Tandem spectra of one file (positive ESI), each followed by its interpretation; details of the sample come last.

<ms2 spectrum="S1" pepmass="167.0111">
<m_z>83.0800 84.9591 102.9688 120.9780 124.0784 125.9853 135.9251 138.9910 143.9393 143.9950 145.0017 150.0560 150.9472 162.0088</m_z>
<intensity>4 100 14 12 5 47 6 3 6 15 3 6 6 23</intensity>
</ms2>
Likely inorganic or metal-containing ion. Elutes at 810 s.

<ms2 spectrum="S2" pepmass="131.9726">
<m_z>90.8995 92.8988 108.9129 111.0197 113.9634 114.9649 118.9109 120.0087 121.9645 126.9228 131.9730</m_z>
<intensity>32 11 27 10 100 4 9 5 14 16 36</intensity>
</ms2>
Likely inorganic or metal-containing ion. A better scan would help confirm this. Elutes at 803 s.

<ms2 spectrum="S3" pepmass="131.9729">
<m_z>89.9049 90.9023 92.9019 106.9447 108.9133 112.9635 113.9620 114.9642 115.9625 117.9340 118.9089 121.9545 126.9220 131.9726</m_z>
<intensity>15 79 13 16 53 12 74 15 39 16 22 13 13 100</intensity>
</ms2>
Likely inorganic or metal-containing ion. Elutes at 801 s.

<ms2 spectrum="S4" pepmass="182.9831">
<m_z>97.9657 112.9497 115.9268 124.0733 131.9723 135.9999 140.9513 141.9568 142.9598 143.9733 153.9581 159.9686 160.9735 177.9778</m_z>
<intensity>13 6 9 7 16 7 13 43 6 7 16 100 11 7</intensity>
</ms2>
Likely inorganic or metal-containing ion. Elutes at 814 s.

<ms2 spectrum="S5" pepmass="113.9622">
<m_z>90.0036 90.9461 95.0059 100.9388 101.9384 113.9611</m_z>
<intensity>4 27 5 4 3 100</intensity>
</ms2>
Likely inorganic or metal-containing ion. Elutes at 811 s.

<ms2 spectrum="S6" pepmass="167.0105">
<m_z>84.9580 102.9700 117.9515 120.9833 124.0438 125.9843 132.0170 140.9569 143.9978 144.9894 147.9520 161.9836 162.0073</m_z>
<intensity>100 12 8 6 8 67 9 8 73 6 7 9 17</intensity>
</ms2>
Reads as calcium adduct ion (CaC5H7N2O2+). Elutes at 807 s.

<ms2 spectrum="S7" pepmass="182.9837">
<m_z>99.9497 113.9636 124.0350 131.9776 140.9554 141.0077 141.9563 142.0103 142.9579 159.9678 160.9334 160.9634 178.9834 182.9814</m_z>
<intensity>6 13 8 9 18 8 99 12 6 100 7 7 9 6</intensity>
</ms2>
Likely inorganic or metal-containing ion. Elutes at 814 s.

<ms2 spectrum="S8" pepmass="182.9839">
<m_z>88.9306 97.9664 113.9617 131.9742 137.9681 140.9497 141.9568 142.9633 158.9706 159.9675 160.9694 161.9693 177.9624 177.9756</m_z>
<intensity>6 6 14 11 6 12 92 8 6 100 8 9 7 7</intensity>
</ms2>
Likely inorganic or metal-containing ion. Elutes at 809 s.

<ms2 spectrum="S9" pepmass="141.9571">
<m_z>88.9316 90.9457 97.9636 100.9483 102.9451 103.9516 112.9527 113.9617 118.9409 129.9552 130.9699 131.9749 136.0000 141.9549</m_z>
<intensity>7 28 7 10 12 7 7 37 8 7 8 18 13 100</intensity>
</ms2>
Likely inorganic or metal-containing ion. Elutes at 807 s.

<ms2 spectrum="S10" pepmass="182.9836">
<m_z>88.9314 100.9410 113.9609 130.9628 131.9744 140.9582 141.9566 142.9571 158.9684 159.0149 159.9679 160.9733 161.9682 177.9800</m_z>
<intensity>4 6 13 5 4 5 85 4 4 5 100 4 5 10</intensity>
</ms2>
Likely inorganic or metal-containing ion. Elutes at 802 s.

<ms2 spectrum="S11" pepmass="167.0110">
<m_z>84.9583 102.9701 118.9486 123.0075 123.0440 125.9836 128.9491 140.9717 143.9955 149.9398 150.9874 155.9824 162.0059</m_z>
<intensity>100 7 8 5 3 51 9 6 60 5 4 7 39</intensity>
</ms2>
Likely inorganic or metal-containing ion. Elutes at 809 s.

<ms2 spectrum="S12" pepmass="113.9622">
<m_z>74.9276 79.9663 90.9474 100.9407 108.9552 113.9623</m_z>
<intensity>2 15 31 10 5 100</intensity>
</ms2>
Likely inorganic or metal-containing ion. Elutes at 812 s.

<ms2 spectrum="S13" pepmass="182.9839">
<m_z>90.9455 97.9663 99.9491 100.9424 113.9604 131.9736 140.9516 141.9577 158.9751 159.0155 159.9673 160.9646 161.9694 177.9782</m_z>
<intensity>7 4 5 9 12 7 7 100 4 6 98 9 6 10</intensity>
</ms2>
Likely inorganic or metal-containing ion. Elutes at 805 s.

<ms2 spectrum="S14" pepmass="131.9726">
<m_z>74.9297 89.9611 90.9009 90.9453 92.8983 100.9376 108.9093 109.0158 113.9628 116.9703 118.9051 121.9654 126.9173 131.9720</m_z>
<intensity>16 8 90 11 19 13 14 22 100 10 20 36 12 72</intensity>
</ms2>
Likely inorganic or metal-containing ion. Elutes at 804 s.

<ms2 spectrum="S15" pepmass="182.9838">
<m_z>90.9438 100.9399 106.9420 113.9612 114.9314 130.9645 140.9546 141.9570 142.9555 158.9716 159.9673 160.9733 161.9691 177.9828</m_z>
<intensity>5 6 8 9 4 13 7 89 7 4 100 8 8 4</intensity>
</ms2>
Likely inorganic or metal-containing ion. Elutes at 804 s.

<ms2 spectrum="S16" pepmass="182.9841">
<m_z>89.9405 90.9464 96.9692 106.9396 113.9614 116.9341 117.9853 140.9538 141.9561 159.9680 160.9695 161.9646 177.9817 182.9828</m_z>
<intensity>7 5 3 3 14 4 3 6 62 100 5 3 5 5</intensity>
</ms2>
Likely inorganic or metal-containing ion. Elutes at 803 s.

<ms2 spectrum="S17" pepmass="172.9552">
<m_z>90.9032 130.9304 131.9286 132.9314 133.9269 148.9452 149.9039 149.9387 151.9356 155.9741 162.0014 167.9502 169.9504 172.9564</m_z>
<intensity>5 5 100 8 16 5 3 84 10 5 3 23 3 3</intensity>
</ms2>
Likely inorganic or metal-containing ion. Elutes at 801 s.

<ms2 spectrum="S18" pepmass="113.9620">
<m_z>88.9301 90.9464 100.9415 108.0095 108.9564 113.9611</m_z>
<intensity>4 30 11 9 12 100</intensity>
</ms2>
Likely inorganic or metal-containing ion. A better scan would help confirm this. Elutes at 815 s.

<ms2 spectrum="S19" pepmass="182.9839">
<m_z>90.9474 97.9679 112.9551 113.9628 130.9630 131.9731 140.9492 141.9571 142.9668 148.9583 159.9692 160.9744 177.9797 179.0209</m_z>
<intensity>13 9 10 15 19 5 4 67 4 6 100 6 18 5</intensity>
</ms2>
Likely inorganic or metal-containing ion. Elutes at 801 s.

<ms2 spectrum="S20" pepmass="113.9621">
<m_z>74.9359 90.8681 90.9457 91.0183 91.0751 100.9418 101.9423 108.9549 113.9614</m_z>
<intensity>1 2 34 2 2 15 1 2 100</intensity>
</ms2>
Likely inorganic or metal-containing ion. A better scan would help confirm this. Elutes at 809 s.

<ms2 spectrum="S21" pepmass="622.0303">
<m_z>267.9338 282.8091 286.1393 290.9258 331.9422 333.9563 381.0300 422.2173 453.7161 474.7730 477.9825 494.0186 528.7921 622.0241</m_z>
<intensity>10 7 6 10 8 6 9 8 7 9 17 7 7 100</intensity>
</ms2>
Unknown. Elutes at 813 s.

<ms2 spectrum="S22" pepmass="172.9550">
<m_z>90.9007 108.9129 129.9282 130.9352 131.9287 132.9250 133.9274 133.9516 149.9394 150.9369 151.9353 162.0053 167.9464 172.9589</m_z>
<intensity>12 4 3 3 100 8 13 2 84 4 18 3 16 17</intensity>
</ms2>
Likely inorganic or metal-containing ion. Elutes at 802 s.

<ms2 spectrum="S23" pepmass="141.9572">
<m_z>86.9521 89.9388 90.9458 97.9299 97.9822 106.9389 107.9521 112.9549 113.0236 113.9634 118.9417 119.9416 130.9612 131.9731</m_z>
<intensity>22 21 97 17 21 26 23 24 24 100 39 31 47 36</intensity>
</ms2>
Likely inorganic or metal-containing ion. Elutes at 806 s.

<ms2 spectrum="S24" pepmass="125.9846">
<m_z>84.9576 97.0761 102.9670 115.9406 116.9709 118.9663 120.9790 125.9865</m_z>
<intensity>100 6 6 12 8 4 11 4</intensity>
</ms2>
Reads as calcium adduct ion (CaC3H4NO2+). Elutes at 805 s.

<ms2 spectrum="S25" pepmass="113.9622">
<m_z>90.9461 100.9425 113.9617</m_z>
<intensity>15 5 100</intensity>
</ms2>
Likely inorganic or metal-containing ion. A better scan would help confirm this. Elutes at 817 s.

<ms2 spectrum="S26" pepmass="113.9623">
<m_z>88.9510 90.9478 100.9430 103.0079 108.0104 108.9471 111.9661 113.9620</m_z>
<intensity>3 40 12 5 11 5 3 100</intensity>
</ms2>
Likely inorganic or metal-containing ion. Elutes at 814 s.

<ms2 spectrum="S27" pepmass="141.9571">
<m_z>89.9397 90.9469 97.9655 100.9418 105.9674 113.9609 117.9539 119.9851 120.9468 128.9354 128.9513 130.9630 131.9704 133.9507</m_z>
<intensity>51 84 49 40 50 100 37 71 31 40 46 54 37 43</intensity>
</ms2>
Likely inorganic or metal-containing ion. Elutes at 804 s.

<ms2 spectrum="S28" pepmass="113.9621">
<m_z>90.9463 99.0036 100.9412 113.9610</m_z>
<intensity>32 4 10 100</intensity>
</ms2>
Likely inorganic or metal-containing ion. A better scan would help confirm this. Elutes at 812 s.

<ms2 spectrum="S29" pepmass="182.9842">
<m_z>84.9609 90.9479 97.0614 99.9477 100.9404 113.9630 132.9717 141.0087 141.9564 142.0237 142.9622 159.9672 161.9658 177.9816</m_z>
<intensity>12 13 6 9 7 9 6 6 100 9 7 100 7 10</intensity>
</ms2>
Likely inorganic or metal-containing ion. Elutes at 813 s.

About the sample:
Source given for the study: Sediment community
Instrument: maXis
Study design: Standards and controls accompanying a study of the metabolome of Belizean sediment. The runs include pure compound standards, a resin blank and sediment extracts made with different solvents.
Material: sediment extract
Method: maXis
Extract: methanol
Dataset: Standards and Controls Relating to Belizean Sediment Metabolome Analysis
